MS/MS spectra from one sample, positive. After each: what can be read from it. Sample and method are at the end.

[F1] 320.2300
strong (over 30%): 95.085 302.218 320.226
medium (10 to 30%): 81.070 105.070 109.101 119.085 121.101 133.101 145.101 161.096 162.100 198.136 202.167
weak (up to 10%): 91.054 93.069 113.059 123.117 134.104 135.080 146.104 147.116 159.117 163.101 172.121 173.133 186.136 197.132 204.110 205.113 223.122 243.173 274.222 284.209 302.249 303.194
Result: Ion formula C20H31O3+; adduct and structure open. What was isolated is the M+1 isotope of that ion. tR 10.3 min.

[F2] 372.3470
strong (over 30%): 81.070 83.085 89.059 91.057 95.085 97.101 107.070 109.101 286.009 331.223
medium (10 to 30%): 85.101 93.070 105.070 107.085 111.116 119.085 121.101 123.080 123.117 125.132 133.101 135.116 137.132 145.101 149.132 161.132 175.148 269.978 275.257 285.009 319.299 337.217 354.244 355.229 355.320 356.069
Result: C22H46NO3+; most likely C22H42O3 as [M+NH4]+. No structure assigned. tR 10.5 min.
Fragment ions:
  m/z 355.320 C22H43O3+ (NH3 lost)
  m/z 319.299 C22H39O+ (2 H2O + NH3 lost)
  m/z 275.257 C16H35O3+ (C6H11N lost)
  m/z 175.148 C13H19+ (C9H27NO3 lost)
  m/z 161.132 C12H17+
  m/z 149.132 C11H17+
  m/z 137.132 C10H17+
  m/z 135.116 C10H15+
  m/z 125.132 C9H17+
  m/z 123.117 C9H15+
  m/z 123.080 C8H11O+
  m/z 119.085 C9H11+
  m/z 111.116 C8H15+
  m/z 109.101 C8H13+
  m/z 107.085 C8H11+
  m/z 107.070 C4H11O3+
  m/z 105.070 C8H9+
  m/z 97.101 C7H13+
  m/z 95.085 C7H11+
  m/z 93.070 C7H9+
  m/z 85.101 C6H13+
  m/z 83.085 C6H11+
  m/z 81.070 C6H9+

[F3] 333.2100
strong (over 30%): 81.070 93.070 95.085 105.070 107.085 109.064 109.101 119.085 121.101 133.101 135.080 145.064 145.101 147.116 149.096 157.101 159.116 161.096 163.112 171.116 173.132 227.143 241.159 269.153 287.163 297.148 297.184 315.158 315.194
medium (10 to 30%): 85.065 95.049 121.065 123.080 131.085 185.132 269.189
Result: Fragments with one fitting formula: 173.132 C13H17+, 171.116 C13H15+, 159.116 C12H15+, 157.101 C12H13+, 147.116 C11H15+, 131.085 C10H11+, 123.080 C8H11O+, 121.065 C8H9O+, 119.085 C9H11+, 109.101 C8H13+, 109.064 C7H9O+, 107.085 C8H11+, 105.070 C8H9+, 95.085 C7H11+, 95.049 C6H7O+, 93.070 C7H9+, 85.065 C5H9O+, 81.070 C6H9+. No formula scored well. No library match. tR 7.3 min.

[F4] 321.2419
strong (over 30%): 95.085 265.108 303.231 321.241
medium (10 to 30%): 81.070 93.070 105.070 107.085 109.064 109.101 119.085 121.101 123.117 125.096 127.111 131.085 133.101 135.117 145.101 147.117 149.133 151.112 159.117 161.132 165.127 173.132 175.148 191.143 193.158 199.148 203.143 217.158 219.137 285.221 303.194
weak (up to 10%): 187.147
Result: C20H33O3+; most likely C20H32O3 as [M+H]+. No structure assigned. tR 10.0 min.
Fragment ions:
  m/z 321.241 C20H33O3+ (precursor)
  m/z 303.231 C20H31O2+ (H2O lost)
  m/z 285.221 C20H29O+ (2 H2O lost)
  m/z 219.137 C14H19O2+ (C6H14O lost)
  m/z 217.158 C15H21O+ (C5H12O2 lost)
  m/z 203.143 C14H19O+ (C6H14O2 lost)
  m/z 193.158 C13H21O+ (C7H12O2 lost)
  m/z 191.143 C13H19O+ (C7H14O2 lost)
  m/z 187.147 C14H19+ (C6H14O3 lost)
  m/z 175.148 C13H19+ (C7H14O3 lost)
  m/z 173.132 C13H17+ (C7H16O3 lost)
  m/z 165.127 C11H17O+ (C9H16O2 lost)
  m/z 161.132 C12H17+ (C8H16O3 lost)
  m/z 159.117 C12H15+ (C8H18O3 lost)
  m/z 151.112 C10H15O+ (C10H18O2 lost)
  m/z 149.133 C11H17+ (C9H16O3 lost)
  m/z 147.117 C11H15+ (C9H18O3 lost)
  m/z 135.117 C10H15+ (C10H18O3 lost)
  m/z 131.085 C10H11+ (C10H22O3 lost)
  m/z 127.111 C8H15O+ (C12H18O2 lost)
  m/z 125.096 C8H13O+ (C12H20O2 lost)
  m/z 123.117 C9H15+ (C11H18O3 lost)
  m/z 119.085 C9H11+
  m/z 109.101 C8H13+
  m/z 109.064 C7H9O+
  m/z 107.085 C8H11+
  m/z 105.070 C8H9+
  m/z 95.085 C7H11+
  m/z 93.070 C7H9+
  m/z 81.070 C6H9+

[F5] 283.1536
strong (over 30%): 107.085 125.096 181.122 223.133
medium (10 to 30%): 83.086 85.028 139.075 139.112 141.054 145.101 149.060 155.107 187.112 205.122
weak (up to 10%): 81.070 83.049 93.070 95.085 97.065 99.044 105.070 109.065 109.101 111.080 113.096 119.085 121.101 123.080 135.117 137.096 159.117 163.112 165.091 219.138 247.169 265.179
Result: C15H23O5+; most likely C15H22O5 as [M+H]+. No structure assigned. tR 7.9 min.
Fragment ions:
  m/z 223.133 C13H19O3+ (C2H4O2 lost)
  m/z 219.138 C14H19O2+ (CH2O2 + H2O lost)
  m/z 205.122 C13H17O2+ (C2H6O3 lost)
  m/z 187.112 C13H15O+ (C2H8O4 lost)
  m/z 181.122 C11H17O2+ (C4H6O3 lost)
  m/z 165.091 C10H13O2+ (C5H10O3 lost)
  m/z 155.107 C9H15O2+ (C6H8O3 lost)
  m/z 149.060 C9H9O2+ (C6H14O3 lost)
  m/z 141.054 C7H9O3+ (C8H14O2 lost)
  m/z 139.112 C9H15O+ (C6H8O4 lost)
  m/z 139.075 C8H11O2+ (C7H12O3 lost)
  m/z 135.117 C10H15+ (C5H8O5 lost)
  m/z 125.096 C8H13O+ (C7H10O4 lost)
  m/z 123.080 C8H11O+ (C7H12O4 lost)
  m/z 113.096 C7H13O+ (C8H10O4 lost)
  m/z 109.101 C8H13+ (C7H10O5 lost)
  m/z 107.085 C8H11+ (C7H12O5 lost)
  m/z 99.044 C5H7O2+ (C10H16O3 lost)
  m/z 97.065 C6H9O+ (C9H14O4 lost)
  m/z 95.085 C7H11+ (C8H12O5 lost)
  m/z 93.070 C7H9+ (C8H14O5 lost)
  m/z 85.028 C4H5O2+ (C11H18O3 lost)
  m/z 83.086 C6H11+
  m/z 83.049 C5H7O+
  m/z 81.070 C6H9+

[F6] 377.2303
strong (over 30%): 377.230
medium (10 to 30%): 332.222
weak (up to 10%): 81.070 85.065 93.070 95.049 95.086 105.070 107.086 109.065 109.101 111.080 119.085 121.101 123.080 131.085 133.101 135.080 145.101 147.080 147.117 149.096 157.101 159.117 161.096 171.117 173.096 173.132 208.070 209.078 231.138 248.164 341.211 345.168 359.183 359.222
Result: Tentative composition C22H33O5+. A better scan would help confirm this. tR 8.4 min.
Fragment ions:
  m/z 377.230 C22H33O5+ (precursor)
  m/z 359.222 C22H31O4+ (H2O lost)
  m/z 341.211 C22H29O3+ (2 H2O lost)
  m/z 231.138 C15H19O2+ (C7H14O3 lost)
  m/z 173.132 C13H17+
  m/z 173.096 C12H13O+
  m/z 171.117 C13H15+
  m/z 161.096 C11H13O+
  m/z 159.117 C12H15+
  m/z 157.101 C12H13+
  m/z 149.096 C10H13O+
  m/z 147.117 C11H15+
  m/z 147.080 C10H11O+
  m/z 135.080 C9H11O+
  m/z 131.085 C10H11+
  m/z 123.080 C8H11O+
  m/z 119.085 C9H11+
  m/z 111.080 C7H11O+
  m/z 109.101 C8H13+
  m/z 109.065 C7H9O+
  m/z 107.086 C8H11+
  m/z 105.070 C8H9+
  m/z 95.086 C7H11+
  m/z 95.049 C6H7O+
  m/z 93.070 C7H9+
  m/z 85.065 C5H9O+
  m/z 81.070 C6H9+

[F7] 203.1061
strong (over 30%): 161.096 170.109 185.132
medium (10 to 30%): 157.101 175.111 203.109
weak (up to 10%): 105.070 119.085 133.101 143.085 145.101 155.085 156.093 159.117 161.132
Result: Ion formula C13H15O2+; adduct and structure open. tR 10.3 min.

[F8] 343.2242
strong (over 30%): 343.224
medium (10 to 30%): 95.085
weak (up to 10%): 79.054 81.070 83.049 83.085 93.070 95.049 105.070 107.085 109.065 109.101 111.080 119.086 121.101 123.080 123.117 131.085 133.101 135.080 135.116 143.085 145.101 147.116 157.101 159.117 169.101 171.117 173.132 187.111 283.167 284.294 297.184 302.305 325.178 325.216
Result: Tentative composition C20H32NaO3+. tR 10.1 min.
Fragment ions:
  m/z 343.224 C20H32NaO3+ (precursor)
  m/z 283.167 C17H24NaO2+ (C3H8O lost)
  m/z 187.111 C13H15O+ (C7H17NaO2 lost)
  m/z 173.132 C13H17+ (C7H15NaO3 lost)
  m/z 171.117 C13H15+ (C7H17NaO3 lost)
  m/z 169.101 C13H13+ (C7H19NaO3 lost)
  m/z 159.117 C12H15+ (C8H17NaO3 lost)
  m/z 157.101 C12H13+ (C8H19NaO3 lost)
  m/z 147.116 C11H15+ (C9H17NaO3 lost)
  m/z 143.085 C11H11+
  m/z 135.116 C10H15+
  m/z 135.080 C9H11O+
  m/z 131.085 C10H11+
  m/z 123.117 C9H15+
  m/z 123.080 C8H11O+
  m/z 119.086 C9H11+
  m/z 111.080 C7H11O+
  m/z 109.101 C8H13+
  m/z 109.065 C7H9O+
  m/z 107.085 C8H11+
  m/z 105.070 C8H9+
  m/z 95.085 C7H11+
  m/z 95.049 C6H7O+
  m/z 93.070 C7H9+
  m/z 83.085 C6H11+
  m/z 83.049 C5H7O+
  m/z 81.070 C6H9+
  m/z 79.054 C6H7+

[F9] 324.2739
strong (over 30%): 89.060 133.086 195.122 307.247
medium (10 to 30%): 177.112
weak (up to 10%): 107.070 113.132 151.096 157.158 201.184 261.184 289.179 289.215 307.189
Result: Likely CCCCCCCCOCCOCCOCCOCCO (C16H34O5, [M+NH4]+). Likely class: Organooxygen compounds. tR 9.6 min.
Candidates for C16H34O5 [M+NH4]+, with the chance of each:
  CCCCCCCCOCCOCCOCCOCCO: 0.71
  something else: 0.29
Fragment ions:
  m/z 307.247 C16H35O5+ (NH3 lost)
  m/z 195.122 C8H19O5+ (C8H19N lost)
  m/z 177.112 C8H17O4+ (C8H21NO lost)
  m/z 151.096 C6H15O4+ (C10H23NO lost)
  m/z 107.070 C4H11O3+
  m/z 89.060 C4H9O2+

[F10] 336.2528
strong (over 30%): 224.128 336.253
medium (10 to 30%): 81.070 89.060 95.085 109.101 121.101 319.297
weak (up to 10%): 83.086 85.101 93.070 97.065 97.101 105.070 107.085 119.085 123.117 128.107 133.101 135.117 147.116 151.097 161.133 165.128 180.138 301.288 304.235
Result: Tentative composition C20H34NO3+. tR 11.2 min.
Fragment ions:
  m/z 336.253 C20H34NO3+ (precursor)
  m/z 224.128 C12H18NO3+ (C8H16 lost)
  m/z 180.138 C11H18NO+ (C9H16O2 lost)
  m/z 165.128 C11H17O+ (C9H17NO2 lost)
  m/z 161.133 C12H17+ (C8H17NO3 lost)
  m/z 147.116 C11H15+ (C9H19NO3 lost)
  m/z 135.117 C10H15+
  m/z 128.107 C7H14NO+
  m/z 123.117 C9H15+
  m/z 119.085 C9H11+
  m/z 109.101 C8H13+
  m/z 107.085 C8H11+
  m/z 105.070 C8H9+
  m/z 97.101 C7H13+
  m/z 97.065 C6H9O+
  m/z 95.085 C7H11+
  m/z 93.070 C7H9+
  m/z 85.101 C6H13+
  m/z 83.086 C6H11+
  m/z 81.070 C6H9+

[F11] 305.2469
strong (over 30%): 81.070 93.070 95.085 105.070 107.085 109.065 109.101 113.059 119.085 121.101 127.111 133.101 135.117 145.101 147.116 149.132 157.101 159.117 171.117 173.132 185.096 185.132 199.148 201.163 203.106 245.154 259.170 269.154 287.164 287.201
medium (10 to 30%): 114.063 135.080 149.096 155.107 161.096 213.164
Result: Ion formula C20H33O2+; adduct and structure open. tR 8.7 min.
Fragment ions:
  m/z 201.163 C15H21+ (C5H12O2 lost)
  m/z 173.132 C13H17+ (C7H16O2 lost)
  m/z 161.096 C11H13O+ (C9H20O lost)
  m/z 159.117 C12H15+ (C8H18O2 lost)
  m/z 157.101 C12H13+ (C8H20O2 lost)
  m/z 155.107 C9H15O2+ (C11H18 lost)
  m/z 149.132 C11H17+ (C9H16O2 lost)
  m/z 149.096 C10H13O+ (C10H20O lost)
  m/z 147.116 C11H15+ (C9H18O2 lost)
  m/z 135.117 C10H15+ (C10H18O2 lost)
  m/z 135.080 C9H11O+ (C11H22O lost)
  m/z 127.111 C8H15O+ (C12H18O lost)
  m/z 119.085 C9H11+ (C11H22O2 lost)
  m/z 113.059 C6H9O2+ (C14H24 lost)
  m/z 109.101 C8H13+ (C12H20O2 lost)
  m/z 109.065 C7H9O+ (C13H24O lost)
  m/z 107.085 C8H11+ (C12H22O2 lost)
  m/z 105.070 C8H9+
  m/z 95.085 C7H11+
  m/z 93.070 C7H9+
  m/z 81.070 C6H9+

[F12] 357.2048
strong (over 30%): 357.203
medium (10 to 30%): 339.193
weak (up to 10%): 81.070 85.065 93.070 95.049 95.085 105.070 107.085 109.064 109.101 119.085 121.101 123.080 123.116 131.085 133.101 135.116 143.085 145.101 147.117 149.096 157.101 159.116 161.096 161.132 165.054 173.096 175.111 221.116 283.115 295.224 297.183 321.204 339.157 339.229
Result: Tentative composition C20H30NaO4+. A better scan would help confirm this. tR 9.4 min.
Fragment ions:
  m/z 357.203 C20H30NaO4+ (precursor)
  m/z 339.193 C20H28NaO3+ (H2O lost)
  m/z 297.183 C18H26NaO2+ (C2H4O2 lost)
  m/z 221.116 C13H17O3+ (C7H13NaO lost)
  m/z 175.111 C12H15O+ (C8H15NaO3 lost)
  m/z 173.096 C12H13O+ (C8H17NaO3 lost)
  m/z 165.054 C9H9O3+ (C11H21NaO lost)
  m/z 161.132 C12H17+ (C8H13NaO4 lost)
  m/z 161.096 C11H13O+ (C9H17NaO3 lost)
  m/z 159.116 C12H15+ (C8H15NaO4 lost)
  m/z 157.101 C12H13+
  m/z 149.096 C10H13O+
  m/z 147.117 C11H15+
  m/z 143.085 C11H11+
  m/z 135.116 C10H15+
  m/z 131.085 C10H11+
  m/z 123.116 C9H15+
  m/z 123.080 C8H11O+
  m/z 119.085 C9H11+
  m/z 109.101 C8H13+
  m/z 109.064 C7H9O+
  m/z 107.085 C8H11+
  m/z 105.070 C8H9+
  m/z 95.085 C7H11+
  m/z 95.049 C6H7O+
  m/z 93.070 C7H9+
  m/z 85.065 C5H9O+
  m/z 81.070 C6H9+

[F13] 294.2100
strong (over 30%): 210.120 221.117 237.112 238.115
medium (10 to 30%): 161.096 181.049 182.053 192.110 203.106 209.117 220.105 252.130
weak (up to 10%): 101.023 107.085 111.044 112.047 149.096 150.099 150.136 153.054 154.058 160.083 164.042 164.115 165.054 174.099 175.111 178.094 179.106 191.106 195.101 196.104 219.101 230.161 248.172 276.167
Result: No formula scored well. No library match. tR 10.4 min.

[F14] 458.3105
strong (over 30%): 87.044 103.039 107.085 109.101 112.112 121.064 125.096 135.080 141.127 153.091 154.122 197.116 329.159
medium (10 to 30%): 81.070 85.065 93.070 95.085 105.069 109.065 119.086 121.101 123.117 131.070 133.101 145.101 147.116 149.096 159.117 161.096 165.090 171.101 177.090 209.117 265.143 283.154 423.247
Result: Tentative composition C24H44NO7+. A better scan would help confirm this. tR 10.4 min.
Fragment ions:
  m/z 329.159 C16H25O7+ (C8H19N lost)
  m/z 283.154 C15H23O5+ (C9H21NO2 lost)
  m/z 209.117 C12H17O3+
  m/z 197.116 C11H17O3+
  m/z 177.090 C11H13O2+
  m/z 171.101 C9H15O3+
  m/z 165.090 C10H13O2+
  m/z 161.096 C11H13O+
  m/z 159.117 C12H15+
  m/z 154.122 C9H16NO+
  m/z 153.091 C9H13O2+
  m/z 149.096 C10H13O+
  m/z 147.116 C11H15+
  m/z 141.127 C9H17O+
  m/z 135.080 C9H11O+
  m/z 131.070 C6H11O3+
  m/z 125.096 C8H13O+
  m/z 123.117 C9H15+
  m/z 121.064 C8H9O+
  m/z 119.086 C9H11+
  m/z 109.101 C8H13+
  m/z 109.065 C7H9O+
  m/z 107.085 C8H11+
  m/z 105.069 C8H9+
  m/z 103.039 C4H7O3+
  m/z 95.085 C7H11+
  m/z 93.070 C7H9+
  m/z 87.044 C4H7O2+
  m/z 85.065 C5H9O+
  m/z 81.070 C6H9+

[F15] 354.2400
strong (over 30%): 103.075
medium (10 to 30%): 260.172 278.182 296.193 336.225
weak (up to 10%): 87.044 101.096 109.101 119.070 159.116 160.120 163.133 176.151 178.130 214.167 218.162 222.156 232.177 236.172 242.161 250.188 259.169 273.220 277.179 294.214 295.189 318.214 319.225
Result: Fragments with one fitting formula: 103.075 C5H11O2+, 87.044 C4H7O2+. Tentative formulas, best first: C16H37NO5P+ (score 0.10, explains 46%). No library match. tR 9.8 min.

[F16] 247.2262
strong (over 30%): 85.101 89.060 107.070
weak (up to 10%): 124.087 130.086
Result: Tentatively 2-(2-decoxyethoxy)ethanol, CCCCCCCCCCOCCOCCO or a related isomer (C14H30O3, [M+H]+). Likely class: Organooxygen compounds. tR 10.4 min.
Candidates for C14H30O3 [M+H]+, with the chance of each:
  2-(2-decoxyethoxy)ethanol, CCCCCCCCCCOCCOCCO: 0.61
  2-[2-(8-methylnonoxy)ethoxy]ethanol, CC(C)CCCCCCCOCCOCCO: 0.05
  something else: 0.34
Fragment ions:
  m/z 107.070 C4H11O3+ (C10H20 lost)
  m/z 85.101 C6H13+ (C8H18O3 lost)
